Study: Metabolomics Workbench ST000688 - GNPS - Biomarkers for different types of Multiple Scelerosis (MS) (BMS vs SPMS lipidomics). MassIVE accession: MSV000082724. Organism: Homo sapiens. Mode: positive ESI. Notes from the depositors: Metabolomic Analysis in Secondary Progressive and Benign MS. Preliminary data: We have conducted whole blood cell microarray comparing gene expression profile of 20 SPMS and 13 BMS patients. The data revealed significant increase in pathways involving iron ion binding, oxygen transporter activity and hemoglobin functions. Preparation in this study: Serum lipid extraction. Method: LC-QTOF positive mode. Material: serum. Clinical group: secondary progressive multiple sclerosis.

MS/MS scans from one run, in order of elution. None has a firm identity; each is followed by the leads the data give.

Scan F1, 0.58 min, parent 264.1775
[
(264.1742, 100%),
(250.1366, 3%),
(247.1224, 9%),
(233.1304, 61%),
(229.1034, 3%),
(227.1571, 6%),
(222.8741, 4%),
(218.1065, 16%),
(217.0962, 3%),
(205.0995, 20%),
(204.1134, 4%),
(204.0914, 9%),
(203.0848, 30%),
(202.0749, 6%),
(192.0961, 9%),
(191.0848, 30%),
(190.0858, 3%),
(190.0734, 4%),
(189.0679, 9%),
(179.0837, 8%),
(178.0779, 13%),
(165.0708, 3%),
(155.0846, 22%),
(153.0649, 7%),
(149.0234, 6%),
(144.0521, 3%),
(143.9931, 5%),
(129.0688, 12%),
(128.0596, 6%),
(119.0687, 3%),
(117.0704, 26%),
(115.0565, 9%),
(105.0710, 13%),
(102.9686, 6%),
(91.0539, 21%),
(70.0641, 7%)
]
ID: Fragments with one fitting formula: 117.0704 C9H9+, 91.0539 C7H7+, 70.0641 C4H8N+.

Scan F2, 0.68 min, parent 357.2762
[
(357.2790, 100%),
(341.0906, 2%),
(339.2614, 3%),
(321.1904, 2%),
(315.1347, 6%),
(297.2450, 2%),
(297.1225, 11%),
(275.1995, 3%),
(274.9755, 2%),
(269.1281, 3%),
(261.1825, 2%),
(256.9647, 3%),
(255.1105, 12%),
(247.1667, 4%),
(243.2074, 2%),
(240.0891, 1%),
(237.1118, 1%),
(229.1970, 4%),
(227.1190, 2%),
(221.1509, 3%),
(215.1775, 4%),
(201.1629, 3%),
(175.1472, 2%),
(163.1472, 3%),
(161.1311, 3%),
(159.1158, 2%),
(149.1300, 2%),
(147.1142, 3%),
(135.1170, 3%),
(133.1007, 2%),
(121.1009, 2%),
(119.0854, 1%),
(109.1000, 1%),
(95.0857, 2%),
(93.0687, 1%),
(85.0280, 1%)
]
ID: Fragments with one fitting formula: 163.1472 C12H19+, 135.1170 C10H15+, 133.1007 C10H13+, 121.1009 C9H13+, 119.0854 C9H11+, 95.0857 C7H11+, 85.0280 C4H5O2+.

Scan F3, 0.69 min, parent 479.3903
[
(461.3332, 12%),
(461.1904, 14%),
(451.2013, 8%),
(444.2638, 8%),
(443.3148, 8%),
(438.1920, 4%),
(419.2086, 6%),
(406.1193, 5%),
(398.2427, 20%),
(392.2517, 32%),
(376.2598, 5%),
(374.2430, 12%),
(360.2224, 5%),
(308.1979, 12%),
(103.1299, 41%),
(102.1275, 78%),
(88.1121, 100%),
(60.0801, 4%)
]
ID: Fragments with one fitting formula: 102.1275 C6H16N+, 88.1121 C5H14N+.

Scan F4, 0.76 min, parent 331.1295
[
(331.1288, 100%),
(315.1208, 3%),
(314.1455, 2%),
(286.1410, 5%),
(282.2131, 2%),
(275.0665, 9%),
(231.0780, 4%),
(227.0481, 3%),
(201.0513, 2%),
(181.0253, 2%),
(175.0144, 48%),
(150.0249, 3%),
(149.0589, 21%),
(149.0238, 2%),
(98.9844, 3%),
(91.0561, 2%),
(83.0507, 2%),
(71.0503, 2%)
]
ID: Precursor loses C4H8 to 275.0665. Ranked ion formulas (unconfirmed): C15H24O6P+ (63% of fragment height).

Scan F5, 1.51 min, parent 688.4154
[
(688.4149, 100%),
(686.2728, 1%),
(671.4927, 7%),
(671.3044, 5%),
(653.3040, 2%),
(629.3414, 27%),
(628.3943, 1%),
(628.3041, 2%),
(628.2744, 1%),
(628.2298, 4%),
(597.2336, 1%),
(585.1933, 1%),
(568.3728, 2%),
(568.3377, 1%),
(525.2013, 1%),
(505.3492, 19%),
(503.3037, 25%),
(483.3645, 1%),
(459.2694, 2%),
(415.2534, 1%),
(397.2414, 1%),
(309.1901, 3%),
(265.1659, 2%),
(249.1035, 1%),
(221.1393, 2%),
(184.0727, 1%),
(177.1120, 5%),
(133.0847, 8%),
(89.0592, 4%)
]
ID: A weak lead: PC 25:1;O2, C33H64NO10P, [M+Na]+.
Peak assignments: 688.4149 = C33H64NNaO10P+ precursor; 629.3414 = C30H55NaO10P+ (C3H9N lost); 628.3943 = C31H60NNaO8P+ (C2H4O2 lost); 459.2694 = C20H44O9P+; 309.1901 = C14H29O7+; 221.1393 = C10H21O5+; 177.1120 = C8H17O4+; 133.0847 = C6H13O3+; 89.0592 = C4H9O2+

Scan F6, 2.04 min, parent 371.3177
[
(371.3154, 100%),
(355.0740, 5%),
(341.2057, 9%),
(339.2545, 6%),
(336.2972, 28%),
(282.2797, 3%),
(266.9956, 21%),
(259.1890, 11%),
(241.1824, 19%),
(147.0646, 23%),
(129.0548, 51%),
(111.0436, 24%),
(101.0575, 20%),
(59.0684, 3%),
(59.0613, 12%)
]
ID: Ion formula probably C22H43O4+. This spectrum alone may not be enough to confirm it.

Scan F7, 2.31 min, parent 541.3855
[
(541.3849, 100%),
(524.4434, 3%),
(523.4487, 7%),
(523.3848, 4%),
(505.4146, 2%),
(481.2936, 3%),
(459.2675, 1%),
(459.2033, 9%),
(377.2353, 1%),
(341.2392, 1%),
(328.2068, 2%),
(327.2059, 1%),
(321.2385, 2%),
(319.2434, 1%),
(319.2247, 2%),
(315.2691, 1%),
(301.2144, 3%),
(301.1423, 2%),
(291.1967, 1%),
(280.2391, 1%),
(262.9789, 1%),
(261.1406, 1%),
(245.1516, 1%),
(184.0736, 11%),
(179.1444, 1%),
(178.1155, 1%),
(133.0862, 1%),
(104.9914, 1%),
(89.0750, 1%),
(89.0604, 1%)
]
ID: Fragments with one fitting formula: 133.0862 C6H13O3+, 89.0604 C4H9O2+.

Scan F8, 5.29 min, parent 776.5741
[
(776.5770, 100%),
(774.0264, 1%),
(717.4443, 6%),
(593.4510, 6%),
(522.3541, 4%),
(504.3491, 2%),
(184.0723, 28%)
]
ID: A weak lead: PC 34:1;O, C42H82NO9P, [M+H]+.
Peak assignments: 776.5770 = C42H83NO9P+ precursor; 593.4510 = C32H66O7P+ (C10H17NO2 lost); 522.3541 = C26H53NO7P+; 184.0723 = C5H15NO4P+

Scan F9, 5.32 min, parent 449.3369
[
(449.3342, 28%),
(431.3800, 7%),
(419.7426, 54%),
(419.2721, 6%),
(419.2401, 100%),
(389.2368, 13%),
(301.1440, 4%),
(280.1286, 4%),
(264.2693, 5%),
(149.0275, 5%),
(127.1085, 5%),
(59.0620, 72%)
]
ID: Ion formula probably C26H45N2O4+. This scan alone may not settle the call. Much of the strong signal is not assigned to this ion.

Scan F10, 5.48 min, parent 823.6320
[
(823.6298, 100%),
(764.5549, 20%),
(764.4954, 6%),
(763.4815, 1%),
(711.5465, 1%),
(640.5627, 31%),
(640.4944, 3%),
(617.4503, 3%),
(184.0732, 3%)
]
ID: A weak lead: SM 40:2;O3, C45H89N2O7P, [M+Na]+.
Peak assignments: 823.6298 = C45H89N2NaO7P+ precursor; 764.5549 = C42H80NNaO7P+ (C3H9N lost)

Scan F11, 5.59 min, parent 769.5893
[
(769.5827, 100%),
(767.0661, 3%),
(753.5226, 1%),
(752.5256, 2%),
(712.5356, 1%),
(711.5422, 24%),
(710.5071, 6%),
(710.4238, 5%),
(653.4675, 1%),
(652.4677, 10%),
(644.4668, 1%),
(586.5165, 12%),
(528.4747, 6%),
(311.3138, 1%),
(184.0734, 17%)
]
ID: A weak lead: SM 38:4;O3, C43H81N2O7P, [M+H]+.
Peak assignments: 769.5827 = C43H82N2O7P+ precursor; 711.5422 = C40H76N2O6P+ (C3H6O lost); 710.5071 = C40H73NO7P+ (C3H9N lost); 653.4675 = C36H66N2O6P+ (C7H16O lost); 652.4677 = C37H67NO6P+ (C6H15NO lost); 644.4668 = C35H67NO7P+ (C8H15N lost); 586.5165 = C38H68NO3+ (C5H14NO4P lost); 528.4747 = C35H62NO2+; 184.0734 = C5H15NO4P+

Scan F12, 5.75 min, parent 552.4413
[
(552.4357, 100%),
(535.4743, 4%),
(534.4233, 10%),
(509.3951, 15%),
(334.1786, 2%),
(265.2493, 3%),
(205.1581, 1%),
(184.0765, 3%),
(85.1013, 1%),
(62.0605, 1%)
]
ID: Fragments with one fitting formula: 85.1013 C6H13+, 62.0605 C2H8NO+. Ranked ion formulas (unconfirmed): C29H63NO6P+ (67% of fragment height).

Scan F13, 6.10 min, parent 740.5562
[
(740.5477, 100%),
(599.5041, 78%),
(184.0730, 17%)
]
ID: Ranked ion formulas (unconfirmed): C40H80NNaO7P+ (100% of fragment height).

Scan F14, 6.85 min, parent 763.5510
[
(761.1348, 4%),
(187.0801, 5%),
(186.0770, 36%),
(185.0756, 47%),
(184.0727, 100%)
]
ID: Ion formula probably C44H77NO7P+. What was isolated is the M+1 isotope of that ion.

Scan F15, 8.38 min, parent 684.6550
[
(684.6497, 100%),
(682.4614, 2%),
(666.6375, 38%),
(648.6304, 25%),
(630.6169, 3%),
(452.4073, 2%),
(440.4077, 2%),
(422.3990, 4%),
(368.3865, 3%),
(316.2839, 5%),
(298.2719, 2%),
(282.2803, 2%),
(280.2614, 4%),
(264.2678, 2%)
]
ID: A weak lead: Cer 42:0;O4, C42H85NO5, [M+H]+.
Peak assignments: 684.6497 = C42H86NO5+ precursor; 666.6375 = C42H84NO4+ (H2O lost); 648.6304 = C42H82NO3+ (2 H2O lost); 630.6169 = C42H80NO2+ (3 H2O lost); 440.4077 = C27H54NO3+; 368.3865 = C24H50NO+; 316.2839 = C18H38NO3+; 298.2719 = C18H36NO2+; 282.2803 = C18H36NO+; 280.2614 = C18H34NO+; 264.2678 = C18H34N+

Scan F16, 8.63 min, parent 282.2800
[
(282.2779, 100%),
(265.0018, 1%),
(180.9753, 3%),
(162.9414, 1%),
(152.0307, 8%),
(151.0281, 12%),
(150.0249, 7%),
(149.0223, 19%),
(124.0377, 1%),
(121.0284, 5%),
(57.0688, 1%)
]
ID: Ion formula probably C18H36NO+.
